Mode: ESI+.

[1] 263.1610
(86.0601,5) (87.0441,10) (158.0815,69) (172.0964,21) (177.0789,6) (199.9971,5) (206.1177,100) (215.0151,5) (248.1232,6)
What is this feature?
Tentative composition C11H23N2O5+. A better scan would help confirm this. Observed at 228 s.
Peak assignments: 86.0601: C4H8NO+; 87.0441: C4H7O2+; 158.0815: C7H12NO3+; 172.0964: C8H14NO3+ loss of C3H9NO2

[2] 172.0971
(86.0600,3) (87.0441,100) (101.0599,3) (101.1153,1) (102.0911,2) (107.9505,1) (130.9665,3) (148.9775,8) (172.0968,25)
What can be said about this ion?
The ion is C8H14NO3+. A better scan would help confirm this. Observed at 233 s.
Peak assignments: 87.0441: C4H7O2+ loss of C4H7NO; 172.0968: precursor

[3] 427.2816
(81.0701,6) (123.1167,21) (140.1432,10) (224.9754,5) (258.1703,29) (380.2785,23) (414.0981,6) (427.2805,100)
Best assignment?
Tentative composition C22H39N2O6+. A better scan would help confirm this. Observed at 234 s.
Peak assignments: 81.0701: C6H9+; 123.1167: C9H15+; 140.1432: C9H18N+; 258.1703: C13H24NO4+; 427.2805: precursor

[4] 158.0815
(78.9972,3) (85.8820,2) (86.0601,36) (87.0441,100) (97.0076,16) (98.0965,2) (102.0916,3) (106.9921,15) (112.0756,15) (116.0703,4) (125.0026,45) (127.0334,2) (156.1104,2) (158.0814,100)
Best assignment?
Tentative composition C7H12NO3+. Observed at 232 s.
Peak assignments: 86.0601: C4H8NO+ loss of C3H4O2; 87.0441: C4H7O2+ loss of C3H5NO; 112.0756: C6H10NO+ loss of CH2O2; 158.0814: precursor

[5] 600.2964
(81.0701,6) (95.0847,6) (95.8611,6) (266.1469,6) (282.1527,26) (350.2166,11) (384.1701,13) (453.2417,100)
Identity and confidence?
Tentative composition C28H46N3O9S+. A better scan would help confirm this. Observed at 232 s.
Peak assignments: 81.0701: C6H9+; 95.0847: C7H11+; 282.1527: C15H24NO2S+; 350.2166: C16H32NO7+; 384.1701: C15H30NO8S+; 453.2417: C23H37N2O5S+

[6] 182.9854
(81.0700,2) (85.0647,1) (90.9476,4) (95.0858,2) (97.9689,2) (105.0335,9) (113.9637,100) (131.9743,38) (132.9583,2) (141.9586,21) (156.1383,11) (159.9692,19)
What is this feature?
Reads as inorganic or metal-containing ion. Observed at 232 s.

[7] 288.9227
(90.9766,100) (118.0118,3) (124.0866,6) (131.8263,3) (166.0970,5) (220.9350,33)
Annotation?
Reads as inorganic or metal-containing ion. Observed at 236 s.

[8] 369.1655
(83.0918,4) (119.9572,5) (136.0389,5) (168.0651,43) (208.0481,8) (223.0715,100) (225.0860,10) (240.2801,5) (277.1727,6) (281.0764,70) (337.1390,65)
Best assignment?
Likely formula C17H24N2O7 ([M+H]+, ion C17H25N2O7+). Observed at 228 s.
Peak assignments: 136.0389: C7H6NO2+; 168.0651: C8H10NO3+; 223.0715: C10H11N2O4+; 281.0764: C12H13N2O6+ loss of C5H12O; 337.1390: C16H21N2O6+ loss of CH4O

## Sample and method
Organism or sample type: Zea mays
Acquired on: Q-Exactive
Preparation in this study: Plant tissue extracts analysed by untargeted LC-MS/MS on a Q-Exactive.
Treatment: uninoculated control
Time: time point T4
Material: root
Project: Corn Time Laps II
